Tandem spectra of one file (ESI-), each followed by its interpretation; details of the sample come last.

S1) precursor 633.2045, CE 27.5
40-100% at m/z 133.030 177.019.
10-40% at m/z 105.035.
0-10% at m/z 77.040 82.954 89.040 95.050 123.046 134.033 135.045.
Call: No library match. Formula candidates: C28H33N4O13- (score 0.13, explains 96%). Small ions: 95.050 C6H7O-.

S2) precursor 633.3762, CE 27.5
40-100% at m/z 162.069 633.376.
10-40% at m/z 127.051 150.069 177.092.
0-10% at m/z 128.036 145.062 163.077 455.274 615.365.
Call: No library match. Formula candidates: C34H53N2O9- (score 0.62, explains 92%); C35H49N6O5- (score 0.08, explains 92%). If right, neutral C34H54N2O9, [M-H]-. Assuming C34H53N2O9-: assigned ions: 615.365 C34H51N2O8-, 177.092 C11H13O2-, 163.077 C10H11O2-, 145.062 C5H9N2O3-, 128.036 C5H6NO3-, 127.051 C5H7N2O2-. Losses from the precursor: H2O to 615.365.

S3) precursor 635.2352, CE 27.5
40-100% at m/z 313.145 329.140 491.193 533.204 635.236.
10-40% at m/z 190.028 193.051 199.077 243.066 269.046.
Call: Best ion formula, uncertain: C31H39O14-.
Peak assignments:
  190.028: C10H6O4-•
  193.051: C10H9O4-
  199.077: C13H11O2-
  243.066: C14H11O4-
  269.046: C15H9O5-
  313.145: C19H21O4-
  329.140: C19H21O5-
  491.193: C25H31O10-
  533.204: C27H33O11-
  635.236: C31H39O14- (precursor)

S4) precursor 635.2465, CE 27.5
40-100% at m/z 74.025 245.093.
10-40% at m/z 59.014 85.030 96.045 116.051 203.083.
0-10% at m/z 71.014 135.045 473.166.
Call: Best ion formula, uncertain: C30H39N2O13-.
Peak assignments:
  59.014: C2H3O2-
  71.014: C3H3O2-
  74.025: C2H4NO2-
  85.030: C4H5O2-
  96.045: C5H6NO-
  116.051: C8H6N-
  135.045: C8H7O2-
  203.083: C11H11N2O2-
  245.093: C13H13N2O3-
  473.166: C21H29O12-

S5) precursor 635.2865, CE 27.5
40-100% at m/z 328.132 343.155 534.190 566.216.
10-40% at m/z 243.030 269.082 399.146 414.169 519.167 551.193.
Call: Ion C36H43O10-, likely [M-H]- of C36H44O10; structure open.
Peak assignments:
  243.030: C13H7O5-
  269.082: C16H13O4-
  328.132: C19H20O5-•
  343.155: C20H23O5-
  399.146: C22H23O7-
  414.169: C23H26O7-•
  519.167: C29H27O9-
  534.190: C30H30O9-•
  551.193: C30H31O10- (C6H12 lost)
  566.216: C31H34O10-•

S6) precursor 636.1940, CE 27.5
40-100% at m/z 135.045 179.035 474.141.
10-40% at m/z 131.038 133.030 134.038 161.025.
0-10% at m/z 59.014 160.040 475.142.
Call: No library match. Formula candidates: C29H34NO15- (score 0.87, explains 100%). If right, neutral C29H35NO15, [M-H]-. Assuming C29H34NO15-: main product ions: 474.141 C23H24NO10-, 179.035 C9H7O4-, 161.025 C9H5O3-, 160.040 C9H6NO2-, 135.045 C8H7O2-, 133.030 C8H5O2-, 59.014 C2H3O2-. Losses from the precursor: C6H10O5 to 474.141.

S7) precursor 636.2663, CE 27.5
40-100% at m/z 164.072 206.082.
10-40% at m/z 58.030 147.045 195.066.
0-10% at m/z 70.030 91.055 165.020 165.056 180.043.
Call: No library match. Formula: undetermined. Small ions: 91.055 C7H7-, 70.030 C3H4NO-, 58.030 C2H4NO-.

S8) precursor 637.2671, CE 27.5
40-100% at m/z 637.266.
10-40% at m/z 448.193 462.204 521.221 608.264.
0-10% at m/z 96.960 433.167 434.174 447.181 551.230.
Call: Best ion formula, uncertain: C36H37N4O7-.
Peak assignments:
  448.193: C30H26NO3-
  462.204: C26H28N3O5-
  521.221: C31H29N4O4-
  551.230: C32H31N4O5- (C4H6O2 lost)
  608.264: C35H36N4O6-•
  637.266: C36H37N4O7- (precursor)

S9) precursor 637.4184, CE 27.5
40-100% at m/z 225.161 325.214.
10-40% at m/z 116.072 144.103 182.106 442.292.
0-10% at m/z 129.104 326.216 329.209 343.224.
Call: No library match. Formula candidates: C33H57N4O8- (score 0.21, explains 94%). Small ions: 144.103 C7H14NO2-, 129.104 C6H13N2O-, 116.072 C5H10NO2-.

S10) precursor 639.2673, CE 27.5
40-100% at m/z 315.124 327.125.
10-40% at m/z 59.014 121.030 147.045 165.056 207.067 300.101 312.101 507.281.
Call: Best ion formula, uncertain: C31H43O14-.
Peak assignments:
  59.014: C2H3O2-
  121.030: C7H5O2-
  147.045: C9H7O2-
  165.056: C9H9O3-
  207.067: C11H11O4-
  300.101: C17H16O5-•
  312.101: C18H16O5-•
  315.124: C18H19O5-
  327.125: C19H19O5-

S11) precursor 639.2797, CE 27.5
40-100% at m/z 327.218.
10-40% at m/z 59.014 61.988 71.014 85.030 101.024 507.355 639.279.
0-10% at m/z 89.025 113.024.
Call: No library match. Formula: undetermined. Small ions: 113.024 C5H5O3-, 101.024 C4H5O3-, 89.025 C3H5O3-, 85.030 C4H5O2-, 71.014 C3H3O2-, 59.014 C2H3O2-.

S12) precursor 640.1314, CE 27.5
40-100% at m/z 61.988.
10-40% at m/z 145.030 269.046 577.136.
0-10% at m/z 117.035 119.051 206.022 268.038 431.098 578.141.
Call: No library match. Formula candidates: C30H26NO15- (score 0.79, explains 95%). Assuming C30H26NO15-: peaks explained: 269.046 C15H9O5-, 145.030 C9H5O2-, 117.035 C8H5O-.

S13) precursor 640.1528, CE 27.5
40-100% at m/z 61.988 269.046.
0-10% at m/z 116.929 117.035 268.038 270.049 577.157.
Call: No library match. Formula candidates: C27H30NO17- (score 0.74, explains 95%); C28H34NO12S2- (score 0.12, explains 95%).

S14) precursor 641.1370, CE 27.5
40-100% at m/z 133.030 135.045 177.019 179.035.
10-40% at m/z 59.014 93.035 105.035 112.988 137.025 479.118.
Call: Best ion formula, uncertain: C27H29O18-.
Peak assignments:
  59.014: C2H3O2-
  93.035: C6H5O-
  105.035: C7H5O-
  112.988: C4HO4-
  133.030: C8H5O2-
  135.045: C8H7O2-
  137.025: C7H5O3-
  177.019: C9H5O4-
  179.035: C9H7O4-
  479.118: C22H23O12-

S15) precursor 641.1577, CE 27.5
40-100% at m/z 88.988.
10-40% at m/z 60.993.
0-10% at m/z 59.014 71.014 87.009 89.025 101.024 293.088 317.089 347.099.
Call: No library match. Formula candidates: C24H33O20- (score 0.74, explains 100%); C35H30O10P- (score 0.17, explains 100%); C25H29N4O16- (score 0.08, explains 100%). If right, neutral C24H34O20, [M-H]-. Assuming C24H33O20-: fragment formulas: 293.088 C11H17O9-, 89.025 C3H5O3-, 88.988 C2HO4-, 60.993 CHO3-.

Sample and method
Source given for the study: Clematis chinensis
Acquired on: Q Exactive
Project: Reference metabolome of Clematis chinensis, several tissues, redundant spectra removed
